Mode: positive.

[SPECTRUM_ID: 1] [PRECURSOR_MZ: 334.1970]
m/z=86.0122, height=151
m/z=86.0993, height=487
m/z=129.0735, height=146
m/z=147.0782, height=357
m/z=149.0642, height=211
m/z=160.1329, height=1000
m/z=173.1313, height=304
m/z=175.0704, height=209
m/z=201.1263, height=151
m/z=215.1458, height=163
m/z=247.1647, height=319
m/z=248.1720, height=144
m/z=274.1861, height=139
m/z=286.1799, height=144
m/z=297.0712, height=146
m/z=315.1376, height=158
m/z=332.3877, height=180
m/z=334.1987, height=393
Composition C14H28N3O6+; not identified further. This scan alone may not settle the call. Retention 160 s.

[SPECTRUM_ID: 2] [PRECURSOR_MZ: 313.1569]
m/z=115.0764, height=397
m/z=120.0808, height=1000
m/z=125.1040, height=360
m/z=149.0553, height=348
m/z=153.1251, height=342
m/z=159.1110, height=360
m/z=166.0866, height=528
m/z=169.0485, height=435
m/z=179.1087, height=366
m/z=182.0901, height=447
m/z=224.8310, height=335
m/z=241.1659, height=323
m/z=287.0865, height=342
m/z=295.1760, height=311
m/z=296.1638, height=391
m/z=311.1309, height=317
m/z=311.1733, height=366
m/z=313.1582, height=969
By mass alone: 120.0808 C8H10N+, 115.0764 C6H11O2+. Often a marker: 120.0808 (phenylalanine immonium); isomers are possible. Retention 171 s.

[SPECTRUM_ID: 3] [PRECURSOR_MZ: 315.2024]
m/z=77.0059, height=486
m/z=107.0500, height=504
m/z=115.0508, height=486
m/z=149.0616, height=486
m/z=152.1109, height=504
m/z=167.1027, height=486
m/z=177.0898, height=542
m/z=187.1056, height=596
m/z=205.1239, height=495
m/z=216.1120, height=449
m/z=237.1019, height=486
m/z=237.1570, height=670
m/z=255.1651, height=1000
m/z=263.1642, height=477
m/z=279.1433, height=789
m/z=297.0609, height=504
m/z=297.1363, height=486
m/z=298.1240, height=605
Mass differences fit C6H6 to 237.1570. By mass alone: 107.0500 C7H7O+. Retention 196 s.

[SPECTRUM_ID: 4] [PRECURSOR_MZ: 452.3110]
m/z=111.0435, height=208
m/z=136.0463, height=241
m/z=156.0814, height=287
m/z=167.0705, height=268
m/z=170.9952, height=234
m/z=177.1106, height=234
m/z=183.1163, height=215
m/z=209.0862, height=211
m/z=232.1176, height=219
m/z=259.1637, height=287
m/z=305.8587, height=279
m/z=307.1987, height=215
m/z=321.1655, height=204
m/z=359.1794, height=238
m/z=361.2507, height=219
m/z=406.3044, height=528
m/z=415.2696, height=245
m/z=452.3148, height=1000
Mass differences fit CH2O2 to 406.3044. By mass alone: 156.0814 C11H10N+. Tentative formulas, best first: C24H42N3O5+ (66% of fragment height). Retention 239 s.

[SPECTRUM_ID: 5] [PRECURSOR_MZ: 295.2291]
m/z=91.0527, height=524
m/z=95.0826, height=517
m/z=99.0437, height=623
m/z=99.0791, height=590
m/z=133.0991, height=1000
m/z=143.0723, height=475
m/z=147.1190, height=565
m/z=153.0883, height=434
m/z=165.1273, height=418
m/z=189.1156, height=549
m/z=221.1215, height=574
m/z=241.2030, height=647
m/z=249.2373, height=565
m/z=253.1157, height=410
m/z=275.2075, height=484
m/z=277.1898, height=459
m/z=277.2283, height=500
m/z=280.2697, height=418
Best ion formula, uncertain: C18H31O3+. This scan alone may not settle the call. Some main peaks are unassigned, so the spectrum may be mixed. Retention 259 s.

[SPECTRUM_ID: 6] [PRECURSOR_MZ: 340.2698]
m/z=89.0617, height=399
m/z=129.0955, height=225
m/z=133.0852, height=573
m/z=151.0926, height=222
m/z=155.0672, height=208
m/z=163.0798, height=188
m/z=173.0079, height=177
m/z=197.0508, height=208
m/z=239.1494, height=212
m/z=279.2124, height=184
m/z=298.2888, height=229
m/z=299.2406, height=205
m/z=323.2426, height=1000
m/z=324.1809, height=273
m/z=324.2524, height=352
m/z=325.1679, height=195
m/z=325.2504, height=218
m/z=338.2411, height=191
Best ion formula, uncertain: C16H38NO6+. This ion alone may not settle the call. Some main peaks are unassigned, so the spectrum may be mixed. Retention 269 s.

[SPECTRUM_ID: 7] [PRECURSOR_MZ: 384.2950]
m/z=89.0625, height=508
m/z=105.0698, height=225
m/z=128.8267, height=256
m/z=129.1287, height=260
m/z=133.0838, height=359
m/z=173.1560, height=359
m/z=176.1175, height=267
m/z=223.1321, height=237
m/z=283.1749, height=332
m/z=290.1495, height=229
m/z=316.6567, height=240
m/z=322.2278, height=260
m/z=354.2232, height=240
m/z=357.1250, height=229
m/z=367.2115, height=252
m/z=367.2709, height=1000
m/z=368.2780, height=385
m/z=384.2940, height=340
By mass alone: 129.1287 C8H17O+, 105.0698 C8H9+. Retention 271 s.

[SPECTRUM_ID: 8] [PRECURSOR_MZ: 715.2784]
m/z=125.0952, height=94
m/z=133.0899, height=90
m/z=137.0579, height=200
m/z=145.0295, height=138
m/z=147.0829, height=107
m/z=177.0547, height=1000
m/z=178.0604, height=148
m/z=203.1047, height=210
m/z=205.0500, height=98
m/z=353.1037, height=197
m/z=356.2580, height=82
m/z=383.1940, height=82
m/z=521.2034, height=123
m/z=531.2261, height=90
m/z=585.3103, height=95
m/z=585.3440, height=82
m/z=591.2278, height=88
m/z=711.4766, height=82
Tentatively COc1cc(C=CC(=O)OCC(Cc2ccc(O)c(OC)c2)C(COC(=O)C=Cc2ccc(O)c(OC)c2)Cc2ccc(O)c(OC)c2)ccc1O (C40H42O12, [M+H]+). (p = 0.52). Retention 322 s.
Peak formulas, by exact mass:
531.2261 = C28H35O10+
521.2034 = C26H33O11+
383.1940 = C16H31O10+
353.1037 = C20H17O6+
205.0500 = C11H9O4+
203.1047 = C13H15O2+
177.0547 = C10H9O3+
145.0295 = C9H5O2+
125.0952 = C8H13O+
Candidates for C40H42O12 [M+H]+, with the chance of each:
COc1cc(C=CC(=O)OCC(Cc2ccc(O)c(OC)c2)C(COC(=O)C=Cc2ccc(O)c(OC)c2)Cc2ccc(O)c(OC)c2)ccc1O (0.52)
not listed (0.48)

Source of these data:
Organism: Homo sapiens
Instrument: maXis
Study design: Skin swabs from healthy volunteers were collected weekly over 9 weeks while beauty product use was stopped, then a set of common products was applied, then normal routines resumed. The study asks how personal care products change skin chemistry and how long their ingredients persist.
Sample metadata: time: week 9; treatment: personal products resumed; method: C18 positive ESI, maXis Q-TOF; material: skin swab, Foot; clinical group: healthy
Study: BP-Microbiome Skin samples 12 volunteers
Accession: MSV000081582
